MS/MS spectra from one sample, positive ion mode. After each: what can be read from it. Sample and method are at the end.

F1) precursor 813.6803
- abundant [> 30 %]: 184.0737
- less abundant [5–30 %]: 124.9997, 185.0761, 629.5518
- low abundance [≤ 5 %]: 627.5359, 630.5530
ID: C47H94N2O6P+; most likely C47H93N2O6P as [M+H]+. No structure assigned. Likely class: Sphingolipids. tR 11.6 min.
Peaks:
124.9997: C2H6O4P+

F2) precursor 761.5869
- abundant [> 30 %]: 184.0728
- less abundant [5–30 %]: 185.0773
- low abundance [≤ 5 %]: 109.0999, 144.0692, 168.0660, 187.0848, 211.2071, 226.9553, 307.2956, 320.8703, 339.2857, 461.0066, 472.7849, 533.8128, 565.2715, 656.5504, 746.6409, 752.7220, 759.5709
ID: Ion formula probably C42H83NO8P+. The selected precursor is its M+1 isotope peak. tR 12.0 min.

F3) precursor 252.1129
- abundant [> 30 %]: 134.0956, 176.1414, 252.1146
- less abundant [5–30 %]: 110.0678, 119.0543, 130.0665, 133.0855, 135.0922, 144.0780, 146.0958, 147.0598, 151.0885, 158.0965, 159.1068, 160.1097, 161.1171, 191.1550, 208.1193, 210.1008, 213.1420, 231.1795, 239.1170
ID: Mass differences fit C2H2O to 210.1008. By mass alone: 158.0965 C11H12N+, 146.0958 C10H12N+. tR 16.3 min.

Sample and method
Source: Homo sapiens
Instrument: maXis
Sample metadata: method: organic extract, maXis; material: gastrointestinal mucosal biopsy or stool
Study: Human dataset
